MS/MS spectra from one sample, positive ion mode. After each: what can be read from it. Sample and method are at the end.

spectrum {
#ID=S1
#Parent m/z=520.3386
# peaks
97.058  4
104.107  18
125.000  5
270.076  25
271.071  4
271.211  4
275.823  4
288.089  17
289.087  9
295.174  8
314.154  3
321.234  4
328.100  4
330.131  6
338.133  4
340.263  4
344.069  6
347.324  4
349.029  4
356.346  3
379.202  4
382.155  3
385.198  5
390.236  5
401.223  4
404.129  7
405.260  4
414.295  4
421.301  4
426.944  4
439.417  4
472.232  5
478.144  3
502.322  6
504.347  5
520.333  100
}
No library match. Formula: undetermined. Neutral losses: H2O to 502.322. Low-mass fragments fit 104.107 C5H14NO+. Possible markers: 104.107 (choline). tR 21.2 min.

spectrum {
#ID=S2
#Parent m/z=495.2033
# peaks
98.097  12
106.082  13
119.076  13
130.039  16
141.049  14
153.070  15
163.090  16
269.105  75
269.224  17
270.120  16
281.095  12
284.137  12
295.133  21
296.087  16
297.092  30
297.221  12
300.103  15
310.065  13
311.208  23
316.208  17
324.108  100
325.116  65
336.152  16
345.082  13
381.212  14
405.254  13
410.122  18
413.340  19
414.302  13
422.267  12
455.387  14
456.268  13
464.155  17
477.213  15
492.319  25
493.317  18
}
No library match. Formula: undetermined. Neutral losses: CH5N to 464.155. Low-mass fragments fit 98.097 C6H12N+. tR 21.3 min.

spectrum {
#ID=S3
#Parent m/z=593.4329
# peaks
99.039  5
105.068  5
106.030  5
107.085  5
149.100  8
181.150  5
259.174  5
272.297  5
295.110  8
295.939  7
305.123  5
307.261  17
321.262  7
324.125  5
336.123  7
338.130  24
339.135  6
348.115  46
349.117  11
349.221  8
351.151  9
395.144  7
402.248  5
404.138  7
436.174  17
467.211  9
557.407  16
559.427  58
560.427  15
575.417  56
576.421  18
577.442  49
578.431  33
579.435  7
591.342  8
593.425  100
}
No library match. Formula: undetermined. Neutral losses: H2O to 575.417, 2 H2O to 557.407. tR 21.3 min.

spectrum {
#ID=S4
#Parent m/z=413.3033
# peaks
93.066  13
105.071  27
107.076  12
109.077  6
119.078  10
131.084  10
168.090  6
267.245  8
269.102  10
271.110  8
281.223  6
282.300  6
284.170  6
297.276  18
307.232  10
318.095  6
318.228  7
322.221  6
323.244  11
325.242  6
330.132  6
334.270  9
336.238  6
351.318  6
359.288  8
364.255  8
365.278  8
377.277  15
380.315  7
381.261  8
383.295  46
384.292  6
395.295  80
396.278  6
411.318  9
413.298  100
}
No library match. Formula: undetermined. Neutral losses: 2 H2O to 377.277. Low-mass fragments fit 109.077 C6H9N2+. tR 21.6 min.

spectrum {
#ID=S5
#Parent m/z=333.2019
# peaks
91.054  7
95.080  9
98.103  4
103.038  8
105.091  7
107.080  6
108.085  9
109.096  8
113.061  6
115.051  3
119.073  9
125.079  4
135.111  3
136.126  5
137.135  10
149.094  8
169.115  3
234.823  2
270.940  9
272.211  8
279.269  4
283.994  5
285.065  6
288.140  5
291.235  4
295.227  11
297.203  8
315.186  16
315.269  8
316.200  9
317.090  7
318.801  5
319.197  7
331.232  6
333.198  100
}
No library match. Formula: undetermined. Neutral losses: C2H7N to 288.140. Low-mass fragments fit 113.061 C6H9O2+, 105.091 C5H13O2+, 103.038 C4H7O3+. tR 22.0 min.

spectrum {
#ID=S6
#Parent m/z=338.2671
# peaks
93.066  7
97.055  6
105.065  20
107.090  22
109.091  11
111.076  8
112.091  4
119.082  17
121.095  4
123.114  7
125.093  3
131.091  5
149.018  4
151.117  3
257.219  4
258.224  3
259.216  3
260.219  6 (C14H30NO3+ (loss of C6H6))
261.219  30 (C18H29O+ (loss of C2H7NO2))
262.227  7
263.054  3
264.914  3
268.204  6 (C19H26N+ (loss of CH10O3))
275.218  6
284.289  4
285.219  49 (C20H29O+ (loss of 2 H2O + NH3))
286.217  9 (C19H28NO+ (loss of CH8O2))
288.131  5
295.121  3
303.227  100 (C20H31O2+ (loss of H2O + NH3))
304.225  16 (C19H30NO2+ (loss of CH6O))
305.734  3
319.173  4
321.249  9
322.255  5
323.981  5
}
Tentative composition C20H36NO3+. tR 22.6 min.

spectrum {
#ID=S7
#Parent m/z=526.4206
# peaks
107.077  4
109.099  5
110.064  4
118.086  10 (C5H12NO2+)
126.081  5
154.083  7 (C3H12N3O4+)
255.134  5 (C12H19N2O4+)
262.180  27 (C16H24NO2+)
272.153  6
284.128  4
290.163  4
291.240  14 (C18H31N2O+)
306.140  4
308.292  23 (C20H38NO+)
327.180  4
338.282  5 (C19H36N3O2+)
364.319  5
380.327  7
381.351  8 (C28H45+)
382.326  55 (C23H44NO3+)
383.341  18 (C26H43N2+)
384.362  6 (C27H46N+)
399.358  11
416.253  5
473.331  4
491.380  5 (C29H51N2O4+ (loss of H2O + NH3))
493.102  6
497.859  4
508.404  92 (C29H54N3O4+ (loss of H2O))
509.213  4
509.395  56 (C29H53N2O5+ (loss of NH3))
510.408  8
511.371  5
524.319  7
524.550  4
526.416  100 (precursor)
}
Tentative composition C29H56N3O5+. tR 23.1 min.

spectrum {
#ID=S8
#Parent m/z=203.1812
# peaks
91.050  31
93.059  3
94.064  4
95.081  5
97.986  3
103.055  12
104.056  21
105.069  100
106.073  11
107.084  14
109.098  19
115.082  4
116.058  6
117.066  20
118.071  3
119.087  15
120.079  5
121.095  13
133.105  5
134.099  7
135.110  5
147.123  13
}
Tentative composition C15H23+. The call may need more than this one scan. tR 24.1 min.

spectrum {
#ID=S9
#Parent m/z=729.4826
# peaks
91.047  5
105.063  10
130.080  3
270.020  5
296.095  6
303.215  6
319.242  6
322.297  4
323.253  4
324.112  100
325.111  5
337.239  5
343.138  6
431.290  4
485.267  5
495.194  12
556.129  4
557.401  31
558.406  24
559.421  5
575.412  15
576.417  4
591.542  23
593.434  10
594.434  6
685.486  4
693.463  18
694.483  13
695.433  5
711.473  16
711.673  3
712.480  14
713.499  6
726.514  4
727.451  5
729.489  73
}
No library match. Formula: undetermined. Neutral losses: H2O to 711.473, 2 H2O to 693.463. tR 24.1 min.

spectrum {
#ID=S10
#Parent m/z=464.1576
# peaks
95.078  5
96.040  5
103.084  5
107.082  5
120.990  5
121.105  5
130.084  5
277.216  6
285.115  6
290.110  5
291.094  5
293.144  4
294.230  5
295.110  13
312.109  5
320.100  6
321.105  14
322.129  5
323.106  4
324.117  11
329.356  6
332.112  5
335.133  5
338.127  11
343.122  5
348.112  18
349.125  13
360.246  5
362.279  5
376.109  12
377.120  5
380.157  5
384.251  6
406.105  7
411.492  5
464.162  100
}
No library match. Formula: undetermined. Neutral losses: C5H8O4 to 332.112. Low-mass fragments fit 103.084 C4H11N2O+. tR 24.4 min.

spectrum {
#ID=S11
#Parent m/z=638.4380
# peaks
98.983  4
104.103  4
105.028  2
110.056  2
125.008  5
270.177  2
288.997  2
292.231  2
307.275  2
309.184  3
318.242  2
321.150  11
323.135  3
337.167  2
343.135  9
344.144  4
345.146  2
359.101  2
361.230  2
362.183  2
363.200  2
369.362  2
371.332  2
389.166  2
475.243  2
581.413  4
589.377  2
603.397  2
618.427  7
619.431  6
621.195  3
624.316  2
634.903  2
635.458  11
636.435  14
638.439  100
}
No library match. Formula: undetermined. Neutral losses: HF to 618.427, H2O + NH3 to 603.397. tR 25.1 min.

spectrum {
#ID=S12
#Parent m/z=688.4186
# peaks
91.046  2
111.074  2
125.096  2 (C8H13O+)
133.088  2
270.027  2
286.705  2
301.132  2
301.280  2
304.692  2
343.137  5
345.133  2
351.281  2
353.294  3
371.241  2
386.820  2
404.092  2
409.434  2 (C28H57O+)
415.217  2 (C19H37NaO6P+)
415.410  2 (C26H55O3+)
453.298  2 (C22H46O7P+)
482.538  2
483.380  2
489.437  2
505.340  6
523.340  2
550.495  2
555.277  2
560.368  2
629.338  21 (C30H55NaO10P+ (loss of C3H9N))
630.352  3
631.354  2 (C30H57NaO10P+ (loss of C3H7N))
671.491  5
672.485  3
679.432  2
685.414  3
688.420  100 (precursor)
}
A weak lead: PC 25:1;O2, C33H64NO10P, [M+Na]+. tR 25.2 min.

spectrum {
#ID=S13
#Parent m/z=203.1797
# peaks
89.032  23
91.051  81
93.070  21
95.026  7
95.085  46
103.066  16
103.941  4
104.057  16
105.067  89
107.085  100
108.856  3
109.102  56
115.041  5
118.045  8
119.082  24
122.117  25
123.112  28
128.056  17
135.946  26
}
Composition C15H23+; not identified further. Much of the strong signal is not assigned to this ion. tR 25.3 min.

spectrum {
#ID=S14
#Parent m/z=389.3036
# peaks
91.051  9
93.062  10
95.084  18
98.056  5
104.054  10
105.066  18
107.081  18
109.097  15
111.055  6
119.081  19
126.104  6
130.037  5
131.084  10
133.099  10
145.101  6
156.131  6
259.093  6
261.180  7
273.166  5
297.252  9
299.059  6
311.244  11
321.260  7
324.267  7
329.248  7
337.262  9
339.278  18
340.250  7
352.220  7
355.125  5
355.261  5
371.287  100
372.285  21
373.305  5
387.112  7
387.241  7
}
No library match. Candidate ion formulas, none certain: C23H42NaO3+ (score 0.09, explains 61%). Low-mass fragments fit 111.055 C5H7N2O+. tR 25.4 min.

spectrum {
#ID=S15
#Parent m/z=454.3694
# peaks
89.056  4
97.102  3
107.084  3
111.080  3
121.073  3
133.099  4
135.089  5
161.113  3
166.982  3
177.120  3
263.233  3
265.176  4
268.260  3
283.170  39
284.182  5
287.259  16
289.254  4
291.208  3
315.193  3
318.935  4
319.224  6
323.179  3
324.137  3
328.234  3
349.278  6
385.299  3
393.315  6 (C21H45O6+ (loss of C2H7NO))
394.320  3
395.326  3
404.663  3
437.113  5
437.347  100 (C23H49O7+ (loss of NH3))
438.346  19
439.341  3
445.318  5
452.372  7
}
Tentative composition C23H52NO7+. This scan alone may not settle the call. tR 25.5 min.
Candidates for C23H48O7 [M+NH4]+, with the chance of each: CCCCCCCCCCCOCCOCCOCCOCCOCCOCCO: 0.31 | none of these: 0.69

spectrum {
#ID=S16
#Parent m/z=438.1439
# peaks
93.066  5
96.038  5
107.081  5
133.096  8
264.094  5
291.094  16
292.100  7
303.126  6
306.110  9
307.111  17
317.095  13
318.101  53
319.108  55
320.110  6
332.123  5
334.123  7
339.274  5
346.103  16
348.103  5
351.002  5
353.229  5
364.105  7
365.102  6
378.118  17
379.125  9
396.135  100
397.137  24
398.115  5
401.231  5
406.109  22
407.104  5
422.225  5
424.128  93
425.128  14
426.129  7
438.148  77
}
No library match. Formula: undetermined. Neutral losses: C2H2O to 396.135, C2H4O2 to 378.118. tR 25.8 min.

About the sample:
Species: Bacillus subtilis
Instrument: micrOTOF-Q II
Study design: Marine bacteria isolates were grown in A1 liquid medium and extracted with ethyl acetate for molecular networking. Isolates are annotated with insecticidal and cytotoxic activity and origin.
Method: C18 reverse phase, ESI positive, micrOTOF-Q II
Extract: ethyl acetate
Material: bacterial culture extract
Medium: A1 liquid medium
Insecticidal activity class: A
Data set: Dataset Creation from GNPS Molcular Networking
Tags: Marine, Bacteria
MassIVE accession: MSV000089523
